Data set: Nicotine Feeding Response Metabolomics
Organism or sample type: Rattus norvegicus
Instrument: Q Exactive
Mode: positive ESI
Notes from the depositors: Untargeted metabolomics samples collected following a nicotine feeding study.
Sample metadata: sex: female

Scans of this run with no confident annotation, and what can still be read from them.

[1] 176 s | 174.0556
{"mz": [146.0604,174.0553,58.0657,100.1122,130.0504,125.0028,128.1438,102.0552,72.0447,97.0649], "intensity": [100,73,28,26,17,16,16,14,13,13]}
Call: The ion is C10H8NO2+. This scan alone may not settle the call.

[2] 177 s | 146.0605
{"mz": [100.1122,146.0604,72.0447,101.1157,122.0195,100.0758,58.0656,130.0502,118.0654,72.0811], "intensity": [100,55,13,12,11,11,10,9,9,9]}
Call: The ion is C9H8NO+. May be an in-source fragment. Some main peaks are unassigned, so the spectrum may be mixed.

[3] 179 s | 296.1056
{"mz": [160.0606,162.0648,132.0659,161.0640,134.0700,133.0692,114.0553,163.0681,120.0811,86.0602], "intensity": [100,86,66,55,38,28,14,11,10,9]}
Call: By mass alone: 132.0659 C5H10NO3+, 120.0811 C8H10N+, 114.0553 C5H8NO2+, 86.0602 C4H8NO+. Formula: undetermined. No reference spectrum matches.
